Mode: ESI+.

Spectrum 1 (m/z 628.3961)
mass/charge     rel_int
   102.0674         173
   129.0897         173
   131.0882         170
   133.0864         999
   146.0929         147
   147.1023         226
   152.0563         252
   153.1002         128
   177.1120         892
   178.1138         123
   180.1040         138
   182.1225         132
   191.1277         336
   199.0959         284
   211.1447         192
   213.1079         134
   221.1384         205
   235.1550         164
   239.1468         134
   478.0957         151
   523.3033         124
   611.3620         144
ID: Fragments with one fitting formula: 133.0864 C6H13O3+. Commonly read as 133.0864 (polyethylene glycol unit), though other structures fit. No confident formula. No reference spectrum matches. Observed at 7.1 min.

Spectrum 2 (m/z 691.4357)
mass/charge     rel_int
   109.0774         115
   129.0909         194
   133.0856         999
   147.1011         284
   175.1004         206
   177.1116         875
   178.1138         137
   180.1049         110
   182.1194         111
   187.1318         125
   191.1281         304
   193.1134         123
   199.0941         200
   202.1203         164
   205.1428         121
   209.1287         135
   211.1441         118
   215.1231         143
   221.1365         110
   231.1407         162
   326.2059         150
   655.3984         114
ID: Fragments with one fitting formula: 129.0909 C7H13O2+. No confident formula. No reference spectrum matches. Observed at 7.2 min.

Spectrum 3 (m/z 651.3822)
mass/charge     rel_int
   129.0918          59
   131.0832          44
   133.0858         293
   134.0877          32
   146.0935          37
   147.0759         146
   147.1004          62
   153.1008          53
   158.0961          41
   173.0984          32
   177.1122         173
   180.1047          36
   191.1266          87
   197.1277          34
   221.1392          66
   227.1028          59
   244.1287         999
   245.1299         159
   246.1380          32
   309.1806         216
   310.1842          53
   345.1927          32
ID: Fragments with one fitting formula: 147.0759 C5H11N2O3+, 133.0858 C6H13O3+. Commonly read as 133.0858 (polyethylene glycol unit), though other structures fit. No confident formula. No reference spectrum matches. Observed at 6.9 min.

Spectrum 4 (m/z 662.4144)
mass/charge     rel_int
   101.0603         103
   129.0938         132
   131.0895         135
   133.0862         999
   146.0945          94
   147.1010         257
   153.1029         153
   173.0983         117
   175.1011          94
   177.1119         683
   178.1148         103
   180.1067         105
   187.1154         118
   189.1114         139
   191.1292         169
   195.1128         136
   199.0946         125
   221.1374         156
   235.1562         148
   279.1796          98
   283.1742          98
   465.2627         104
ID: Fragments with one fitting formula: 153.1029 C8H13N2O+, 133.0862 C6H13O3+, 101.0603 C5H9O2+. Commonly read as 133.0862 (polyethylene glycol unit), though other structures fit. No confident formula. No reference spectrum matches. Observed at 7.2 min.

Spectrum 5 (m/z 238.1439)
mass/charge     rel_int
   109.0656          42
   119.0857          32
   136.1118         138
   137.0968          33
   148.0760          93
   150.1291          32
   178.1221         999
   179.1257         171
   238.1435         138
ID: Ion C13H20NO3+, likely [M+H]+ of C13H19NO3; structure open. (p = 0.89). Observed at 7.2 min.
Assigned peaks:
  m/z 109.0656 C7H9O+
  m/z 136.1118 C9H14N+
  m/z 148.0760 C9H10NO+
  m/z 178.1221 C11H16NO+
  m/z 238.1435 C13H20NO3+ precursor

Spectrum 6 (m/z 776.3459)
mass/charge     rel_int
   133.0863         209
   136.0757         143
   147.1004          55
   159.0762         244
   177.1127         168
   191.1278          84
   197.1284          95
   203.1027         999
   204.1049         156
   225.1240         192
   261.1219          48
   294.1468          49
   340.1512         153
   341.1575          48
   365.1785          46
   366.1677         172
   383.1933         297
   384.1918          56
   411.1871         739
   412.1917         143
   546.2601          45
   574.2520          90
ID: Ion C35H50N7O13+, likely [M+H]+ of C35H49N7O13; structure open. (p = 0.86). Observed at 7.1 min.
Assigned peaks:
  m/z 133.0863 C6H13O3+
  m/z 136.0757 C8H10NO+
  m/z 159.0762 C6H11N2O3+
  m/z 191.1278 C9H19O4+
  m/z 197.1284 C10H17N2O2+
  m/z 225.1240 C11H17N2O3+
  m/z 294.1468 C15H16N7+
  m/z 383.1933 C17H27N4O6+

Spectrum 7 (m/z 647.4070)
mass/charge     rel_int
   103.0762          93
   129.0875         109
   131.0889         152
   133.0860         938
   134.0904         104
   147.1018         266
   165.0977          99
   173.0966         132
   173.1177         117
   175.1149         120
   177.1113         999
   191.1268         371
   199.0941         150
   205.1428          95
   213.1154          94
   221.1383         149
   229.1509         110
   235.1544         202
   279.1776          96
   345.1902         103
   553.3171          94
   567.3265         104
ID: Fragments with one fitting formula: 173.1177 C9H17O3+, 147.1018 C7H15O3+, 133.0860 C6H13O3+. Commonly read as 133.0860 (polyethylene glycol unit), though other structures fit. No confident formula. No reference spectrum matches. Observed at 7.3 min.

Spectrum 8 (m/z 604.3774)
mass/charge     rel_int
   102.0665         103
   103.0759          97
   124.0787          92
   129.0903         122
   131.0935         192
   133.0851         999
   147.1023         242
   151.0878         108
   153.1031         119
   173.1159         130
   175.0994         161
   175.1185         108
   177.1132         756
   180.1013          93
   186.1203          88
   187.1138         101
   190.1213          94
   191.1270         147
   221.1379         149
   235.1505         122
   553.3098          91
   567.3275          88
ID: Fragments with one fitting formula: 103.0759 C5H11O2+. No confident formula. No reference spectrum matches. Observed at 6.8 min.

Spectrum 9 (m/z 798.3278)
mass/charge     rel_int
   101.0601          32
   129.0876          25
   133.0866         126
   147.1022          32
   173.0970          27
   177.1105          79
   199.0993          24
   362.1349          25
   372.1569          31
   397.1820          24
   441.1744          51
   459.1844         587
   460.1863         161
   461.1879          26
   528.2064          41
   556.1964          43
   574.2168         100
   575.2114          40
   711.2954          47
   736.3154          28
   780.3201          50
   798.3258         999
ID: Ion C35H49N7NaO13+, likely [M+Na]+ of C35H49N7O13; structure open. Class: Polypeptides. Another ion of the same compound would help confirm this. (p = 0.89). Observed at 7.2 min.
Assigned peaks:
  m/z 101.0601 C5H9O2+
  m/z 133.0866 C6H13O3+
  m/z 147.1022 C7H15O3+
  m/z 177.1105 C7H14N4Na+
  m/z 780.3201 C35H47N7NaO12+
  m/z 798.3258 C35H49N7NaO13+ precursor

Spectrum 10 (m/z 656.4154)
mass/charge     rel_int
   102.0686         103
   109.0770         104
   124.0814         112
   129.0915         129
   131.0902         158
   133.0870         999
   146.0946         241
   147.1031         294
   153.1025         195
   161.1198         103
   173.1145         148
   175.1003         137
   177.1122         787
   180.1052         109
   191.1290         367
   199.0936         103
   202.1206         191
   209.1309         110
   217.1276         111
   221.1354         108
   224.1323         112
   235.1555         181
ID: Fragments with one fitting formula: 153.1025 C8H13N2O+, 129.0915 C7H13O2+. No confident formula. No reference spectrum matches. Observed at 7.0 min.

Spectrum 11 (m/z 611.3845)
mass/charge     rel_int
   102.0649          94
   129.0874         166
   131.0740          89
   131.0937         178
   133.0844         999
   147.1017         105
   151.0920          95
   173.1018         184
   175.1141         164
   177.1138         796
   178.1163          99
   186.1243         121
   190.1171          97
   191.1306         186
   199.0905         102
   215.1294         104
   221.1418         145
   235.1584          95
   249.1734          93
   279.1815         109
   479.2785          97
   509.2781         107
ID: Tentative composition C30H59O10S+. This scan alone may not settle the call. Much of the strong signal is not assigned to this ion. Observed at 6.8 min.

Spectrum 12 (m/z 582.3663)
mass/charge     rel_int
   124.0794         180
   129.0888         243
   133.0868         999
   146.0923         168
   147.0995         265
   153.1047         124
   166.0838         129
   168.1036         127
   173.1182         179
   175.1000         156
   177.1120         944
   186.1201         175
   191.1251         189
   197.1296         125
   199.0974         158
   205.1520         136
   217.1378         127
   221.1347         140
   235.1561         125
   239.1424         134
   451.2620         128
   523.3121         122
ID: Fragments with one fitting formula: 146.0923 C5H12N3O2+. No confident formula. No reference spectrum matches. Observed at 6.8 min.

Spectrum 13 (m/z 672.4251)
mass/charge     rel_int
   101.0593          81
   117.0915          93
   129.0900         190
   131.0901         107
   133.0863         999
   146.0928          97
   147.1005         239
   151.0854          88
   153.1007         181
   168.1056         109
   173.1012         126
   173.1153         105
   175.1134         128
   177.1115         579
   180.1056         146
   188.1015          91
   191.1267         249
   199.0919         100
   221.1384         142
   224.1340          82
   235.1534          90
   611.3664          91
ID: Fragments with one fitting formula: 133.0863 C6H13O3+, 117.0915 C6H13O2+. Commonly read as 133.0863 (polyethylene glycol unit), though other structures fit. No confident formula. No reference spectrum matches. Observed at 7.0 min.

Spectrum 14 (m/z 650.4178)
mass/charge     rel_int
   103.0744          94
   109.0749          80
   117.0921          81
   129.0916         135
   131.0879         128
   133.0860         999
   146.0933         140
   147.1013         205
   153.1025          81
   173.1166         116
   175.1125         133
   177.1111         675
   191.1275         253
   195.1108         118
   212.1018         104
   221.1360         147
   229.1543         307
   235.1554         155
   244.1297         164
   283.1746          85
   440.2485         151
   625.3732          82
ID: Fragments with one fitting formula: 153.1025 C8H13N2O+, 133.0860 C6H13O3+, 129.0916 C7H13O2+. Commonly read as 133.0860 (polyethylene glycol unit), though other structures fit. No confident formula. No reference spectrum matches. Observed at 7.0 min.

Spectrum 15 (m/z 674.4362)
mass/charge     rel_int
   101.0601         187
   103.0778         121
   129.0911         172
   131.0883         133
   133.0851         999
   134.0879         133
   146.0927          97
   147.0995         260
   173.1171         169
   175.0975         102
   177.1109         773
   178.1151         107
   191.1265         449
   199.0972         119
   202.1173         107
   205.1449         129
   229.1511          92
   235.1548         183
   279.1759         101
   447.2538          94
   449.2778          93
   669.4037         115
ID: Fragments with one fitting formula: 173.1171 C9H17O3+, 129.0911 C7H13O2+, 101.0601 C5H9O2+. No confident formula. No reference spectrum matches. Observed at 7.3 min.

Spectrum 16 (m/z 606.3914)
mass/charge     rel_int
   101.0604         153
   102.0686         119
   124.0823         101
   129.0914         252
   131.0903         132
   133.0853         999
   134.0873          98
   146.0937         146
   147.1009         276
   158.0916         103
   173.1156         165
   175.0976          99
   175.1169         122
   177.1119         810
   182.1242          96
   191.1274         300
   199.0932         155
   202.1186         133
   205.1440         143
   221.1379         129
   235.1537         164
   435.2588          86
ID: Fragments with one fitting formula: 158.0916 C6H12N3O2+, 129.0914 C7H13O2+, 101.0604 C5H9O2+. No confident formula. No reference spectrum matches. Observed at 7.1 min.

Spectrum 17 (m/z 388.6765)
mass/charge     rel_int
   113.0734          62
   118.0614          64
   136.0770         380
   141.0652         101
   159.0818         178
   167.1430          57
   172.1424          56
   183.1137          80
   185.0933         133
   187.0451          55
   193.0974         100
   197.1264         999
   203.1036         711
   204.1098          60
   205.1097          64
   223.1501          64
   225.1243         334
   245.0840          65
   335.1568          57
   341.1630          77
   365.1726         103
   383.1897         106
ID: Fragments with one fitting formula: 167.1430 C11H19O+, 141.0652 C6H9N2O2+. No confident formula. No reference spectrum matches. Observed at 7.3 min.

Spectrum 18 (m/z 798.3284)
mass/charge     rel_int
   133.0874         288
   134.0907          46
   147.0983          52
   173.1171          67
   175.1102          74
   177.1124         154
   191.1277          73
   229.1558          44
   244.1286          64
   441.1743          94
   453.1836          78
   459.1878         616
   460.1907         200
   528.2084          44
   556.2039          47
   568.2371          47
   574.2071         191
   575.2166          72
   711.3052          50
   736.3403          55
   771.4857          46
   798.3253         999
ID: Ion C35H49N7NaO13+, likely [M+Na]+ of C35H49N7O13; structure open. Another ion of the same compound would help confirm this. (p = 0.86). Observed at 7.3 min.
Assigned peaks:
  m/z 173.1171 C9H17O3+
  m/z 175.1102 C10H13N3+•
  m/z 191.1277 C9H19O4+
  m/z 229.1558 C14H22NaO+
  m/z 798.3253 C35H49N7NaO13+ precursor

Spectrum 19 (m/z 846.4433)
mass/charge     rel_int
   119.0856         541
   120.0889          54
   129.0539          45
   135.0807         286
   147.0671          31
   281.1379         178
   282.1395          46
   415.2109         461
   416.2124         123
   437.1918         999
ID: Fragments with one fitting formula: 135.0807 C9H11O+, 119.0856 C9H11+. No confident formula. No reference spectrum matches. Observed at 7.6 min.

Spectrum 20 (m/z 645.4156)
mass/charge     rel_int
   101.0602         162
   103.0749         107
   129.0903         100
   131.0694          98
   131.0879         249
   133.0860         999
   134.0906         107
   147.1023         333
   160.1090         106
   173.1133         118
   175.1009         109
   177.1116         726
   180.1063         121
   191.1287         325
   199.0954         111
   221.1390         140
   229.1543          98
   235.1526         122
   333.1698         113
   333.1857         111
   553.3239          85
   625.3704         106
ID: Fragments with one fitting formula: 133.0860 C6H13O3+, 101.0602 C5H9O2+. Commonly read as 133.0860 (polyethylene glycol unit), though other structures fit. No confident formula. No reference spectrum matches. Observed at 7.4 min.

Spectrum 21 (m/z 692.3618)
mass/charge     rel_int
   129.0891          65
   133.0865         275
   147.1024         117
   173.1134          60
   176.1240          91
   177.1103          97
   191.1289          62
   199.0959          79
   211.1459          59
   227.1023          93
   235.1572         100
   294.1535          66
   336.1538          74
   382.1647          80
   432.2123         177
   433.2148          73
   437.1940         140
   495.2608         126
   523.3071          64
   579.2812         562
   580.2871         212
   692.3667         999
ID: Ion C35H51N5NaO8+, likely [M+Na]+ of C35H51N5O8; structure open. Another ion of the same compound would help confirm this. (p = 0.89). Observed at 7.7 min.
Assigned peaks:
  m/z 147.1024 C7H15O3+
  m/z 191.1289 C10H15N4+
  m/z 227.1023 C10H15N2O4+
  m/z 235.1572 C14H21NO2+•
  m/z 692.3667 C35H51N5NaO8+ precursor

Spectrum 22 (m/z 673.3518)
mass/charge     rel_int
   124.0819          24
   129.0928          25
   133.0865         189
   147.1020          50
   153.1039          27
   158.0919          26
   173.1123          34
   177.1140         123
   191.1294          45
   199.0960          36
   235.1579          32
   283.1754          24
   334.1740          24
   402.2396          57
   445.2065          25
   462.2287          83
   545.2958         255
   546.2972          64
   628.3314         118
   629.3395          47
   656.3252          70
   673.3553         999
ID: Ion C31H50N6NaO9+, likely [M+Na]+ of C31H50N6O9; structure open. This scan alone may not settle the call. (p = 0.72). Observed at 6.9 min.
Assigned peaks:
  m/z 147.1020 C7H15O3+
  m/z 158.0919 C6H12N3O2+
  m/z 191.1294 C10H15N4+
  m/z 334.1740 C15H25N3NaO4+
  m/z 462.2287 C28H32NO5+
  m/z 628.3314 C30H47N5NaO8+
  m/z 629.3395 C30H48N5NaO8+•
  m/z 656.3252 C31H47N5NaO9+
  m/z 673.3553 C31H50N6NaO9+ precursor

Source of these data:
Species: Staphylococcus aureus
Acquired on: maXis
Study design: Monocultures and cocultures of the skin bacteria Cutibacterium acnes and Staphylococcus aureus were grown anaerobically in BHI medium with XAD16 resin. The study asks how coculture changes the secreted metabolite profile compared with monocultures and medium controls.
Setting: anaerobic
Method: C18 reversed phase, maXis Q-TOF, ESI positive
Strain: JE2
Extract: methanol-water (4:1)
Treatment: monoculture
Medium: BHI with XAD16
Material: culture XAD16 extract
Title: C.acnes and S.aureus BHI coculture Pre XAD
